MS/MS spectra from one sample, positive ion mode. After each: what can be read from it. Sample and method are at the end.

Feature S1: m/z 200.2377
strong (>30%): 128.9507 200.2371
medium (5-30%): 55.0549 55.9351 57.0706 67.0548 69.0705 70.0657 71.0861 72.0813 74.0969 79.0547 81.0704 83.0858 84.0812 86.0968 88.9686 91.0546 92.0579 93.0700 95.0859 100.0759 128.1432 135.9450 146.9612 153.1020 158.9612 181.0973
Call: Ion formula C13H30N+; adduct and structure open. A better scan would help confirm this. RT = 2.8 min

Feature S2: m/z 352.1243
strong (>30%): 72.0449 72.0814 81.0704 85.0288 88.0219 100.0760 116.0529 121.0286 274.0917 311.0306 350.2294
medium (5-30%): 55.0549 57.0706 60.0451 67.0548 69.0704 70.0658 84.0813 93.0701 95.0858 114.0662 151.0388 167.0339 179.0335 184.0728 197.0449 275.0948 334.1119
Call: Best ion formula, uncertain: C13H22NO10+. RT = 2.8 min.
Chance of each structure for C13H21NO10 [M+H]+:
- N-Acetyl-9-O-acetylneuraminic acid, CC(=O)NC1C(O)CC(O)(C(=O)O)OC1C(O)C(O)COC(C)=O (22%)
- CC(=O)NC1C(OC(C)=O)CC(O)(C(=O)O)OC1C(O)C(O)CO (9%)
- CC(=O)NC1C(O)CC(OC(C)=O)(C(=O)O)OC1C(O)C(O)CO (6%)
- 7-O-Acetyl-N-acetylneuraminic acid, CC(=O)NC1C(O)CC(O)(C(=O)O)OC1C(OC(C)=O)C(O)CO (6%)
- CC(=O)NC1C(O)CC(O)(C(=O)O)OC1C(O)C(CO)OC(C)=O (3%)
- other (54%)

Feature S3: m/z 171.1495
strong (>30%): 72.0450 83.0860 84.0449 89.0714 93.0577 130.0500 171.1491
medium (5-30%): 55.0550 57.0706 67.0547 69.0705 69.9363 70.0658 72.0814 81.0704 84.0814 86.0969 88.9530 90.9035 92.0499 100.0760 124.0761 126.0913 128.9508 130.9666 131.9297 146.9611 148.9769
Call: Neutral losses: C2H7N to 126.0913. Best ion formula, uncertain: C9H19N2O+. RT = 2.8 min

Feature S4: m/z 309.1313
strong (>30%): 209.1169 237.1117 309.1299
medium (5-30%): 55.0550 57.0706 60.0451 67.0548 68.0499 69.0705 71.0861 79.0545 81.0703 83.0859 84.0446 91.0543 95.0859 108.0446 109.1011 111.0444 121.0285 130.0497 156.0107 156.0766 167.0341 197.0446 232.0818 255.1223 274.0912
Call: Fragments with one fitting formula: 111.0444 C6H7O2+, 108.0446 C6H6NO+, 95.0859 C7H11+, 84.0446 C4H6NO+, 81.0703 C6H9+, 71.0861 C5H11+, 69.0705 C5H9+, 67.0548 C5H7+. RT = 2.8 min

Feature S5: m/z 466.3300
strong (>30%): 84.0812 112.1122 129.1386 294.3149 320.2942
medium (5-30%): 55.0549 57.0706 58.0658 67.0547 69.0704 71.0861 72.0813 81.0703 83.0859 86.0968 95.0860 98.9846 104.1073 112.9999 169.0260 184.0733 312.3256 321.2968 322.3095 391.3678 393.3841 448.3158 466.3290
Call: Likely the lipid LPE O-18:1 (C23H48NO6P, [M+H]+). A better scan would help confirm this. RT = 2.8 min

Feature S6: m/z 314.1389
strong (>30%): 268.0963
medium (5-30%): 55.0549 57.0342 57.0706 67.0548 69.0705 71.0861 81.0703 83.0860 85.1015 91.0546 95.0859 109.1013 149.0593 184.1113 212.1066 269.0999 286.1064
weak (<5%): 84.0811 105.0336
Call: Neutral losses: C2H6O to 268.0963. Fragment formulas: 95.0859 C7H11+, 71.0861 C5H11+, 57.0706 C4H9+. Ion formula C18H20NO4+; adduct and structure open. RT = 2.8 min

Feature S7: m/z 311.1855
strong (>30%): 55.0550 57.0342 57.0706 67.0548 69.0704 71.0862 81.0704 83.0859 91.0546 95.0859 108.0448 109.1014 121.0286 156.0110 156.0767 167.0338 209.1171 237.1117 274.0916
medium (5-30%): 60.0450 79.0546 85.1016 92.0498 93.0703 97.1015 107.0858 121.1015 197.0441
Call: Fragments with one fitting formula: 109.1014 C8H13+, 108.0448 C6H6NO+, 95.0859 C7H11+, 91.0546 C7H7+, 83.0859 C6H11+, 81.0704 C6H9+, 69.0704 C5H9+, 67.0548 C5H7+. RT = 2.8 min

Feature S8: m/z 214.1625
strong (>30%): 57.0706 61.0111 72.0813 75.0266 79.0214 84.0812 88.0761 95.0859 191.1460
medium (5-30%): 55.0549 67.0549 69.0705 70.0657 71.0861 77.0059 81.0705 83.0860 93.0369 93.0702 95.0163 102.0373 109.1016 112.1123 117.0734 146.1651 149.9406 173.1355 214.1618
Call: Best ion formula, uncertain: C12H24NS+. The call may need more than this one scan. RT = 2.8 min

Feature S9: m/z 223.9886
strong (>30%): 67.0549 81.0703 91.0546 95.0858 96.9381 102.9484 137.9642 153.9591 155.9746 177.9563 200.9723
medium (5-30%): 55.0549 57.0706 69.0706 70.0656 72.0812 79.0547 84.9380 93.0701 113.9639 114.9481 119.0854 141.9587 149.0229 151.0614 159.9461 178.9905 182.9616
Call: Reads as inorganic or metal-containing ion. A better scan would help confirm this. RT = 2.9 min

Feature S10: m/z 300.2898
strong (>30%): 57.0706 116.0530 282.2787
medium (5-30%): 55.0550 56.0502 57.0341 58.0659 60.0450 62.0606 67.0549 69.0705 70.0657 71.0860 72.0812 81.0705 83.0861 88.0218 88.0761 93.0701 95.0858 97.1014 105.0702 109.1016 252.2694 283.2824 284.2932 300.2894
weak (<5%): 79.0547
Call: Neutral losses: H2O to 282.2787. Main product ions: 95.0858 C7H11+, 83.0861 C6H11+, 81.0705 C6H9+, 69.0705 C5H9+, 67.0549 C5H7+, 57.0706 C4H9+. Likely formula C18H37NO2 ([M+H]+, ion C18H38NO2+). RT = 2.9 min.
Chance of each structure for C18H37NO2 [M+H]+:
- 1-[(2S,3R)-3-(hydroxymethyl)aziridin-2-yl]pentadecan-1-ol, CCCCCCCCCCCCCCC(O)C1NC1CO (6%)
- 2-(2-hydroxyethylamino)hexadec-3-en-1-ol, CCCCCCCCCCCCC=CC(CO)NCCO (5%)
- other (89%)

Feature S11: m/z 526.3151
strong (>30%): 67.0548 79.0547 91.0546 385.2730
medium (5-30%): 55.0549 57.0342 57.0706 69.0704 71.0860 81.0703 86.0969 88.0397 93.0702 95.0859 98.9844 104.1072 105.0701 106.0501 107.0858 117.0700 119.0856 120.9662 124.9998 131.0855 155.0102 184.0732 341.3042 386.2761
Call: Assigned ions: 385.2730 C18H42O6P+, 91.0546 C7H7+, 67.0548 C5H7+. Tentatively the lipid LPS 18:0 (C24H48NO9P, [M+H]+). RT = 2.9 min

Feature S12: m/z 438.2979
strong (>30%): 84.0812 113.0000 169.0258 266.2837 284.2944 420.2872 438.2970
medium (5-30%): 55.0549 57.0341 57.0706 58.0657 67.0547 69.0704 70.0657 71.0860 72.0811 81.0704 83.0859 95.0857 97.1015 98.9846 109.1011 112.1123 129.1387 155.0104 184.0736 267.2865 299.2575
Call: Neutral losses: H2O to 420.2872. Main product ions: 169.0258 C4H10O5P+, 113.0000 CH6O4P+, 84.0812 C5H10N+. Likely the lipid LPE O-16:1 (C21H44NO6P, [M+H]+). RT = 2.9 min

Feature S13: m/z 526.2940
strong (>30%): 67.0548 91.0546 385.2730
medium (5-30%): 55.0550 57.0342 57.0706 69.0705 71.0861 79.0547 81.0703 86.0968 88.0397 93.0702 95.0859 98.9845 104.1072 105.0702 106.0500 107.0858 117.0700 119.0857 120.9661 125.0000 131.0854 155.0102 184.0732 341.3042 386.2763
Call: Peaks explained: 184.0732 C5H15NO4P+, 104.1072 C5H14NO+, 93.0702 C7H9+, 91.0546 C7H7+, 79.0547 C6H7+, 67.0548 C5H7+. Ion formula C27H45NO7P+; adduct and structure open. RT = 2.9 min

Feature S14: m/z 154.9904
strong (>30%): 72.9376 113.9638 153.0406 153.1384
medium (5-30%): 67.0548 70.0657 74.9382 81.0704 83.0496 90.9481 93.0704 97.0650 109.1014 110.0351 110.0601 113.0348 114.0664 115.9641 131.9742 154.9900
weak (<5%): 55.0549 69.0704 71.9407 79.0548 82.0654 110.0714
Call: Likely iron adduct ion: FeC4H7N2O+. RT = 2.9 min

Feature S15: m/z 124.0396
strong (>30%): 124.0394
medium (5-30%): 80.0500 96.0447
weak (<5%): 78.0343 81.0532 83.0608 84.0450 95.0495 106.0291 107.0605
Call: Neutral losses: CO to 96.0447, CO2 to 80.0500, CH2O2 to 78.0343. [M+H]+ of C6H5NO2; best candidate, uncertain: nicotinic acid, O=C(O)c1cccnc1. RT = 2.9 min.
Chance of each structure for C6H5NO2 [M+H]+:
- nicotinic acid, O=C(O)c1cccnc1 (66%)
- other (34%)

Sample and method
Mass spectrometer: Q Exactive Plus
Run type: blank
Method: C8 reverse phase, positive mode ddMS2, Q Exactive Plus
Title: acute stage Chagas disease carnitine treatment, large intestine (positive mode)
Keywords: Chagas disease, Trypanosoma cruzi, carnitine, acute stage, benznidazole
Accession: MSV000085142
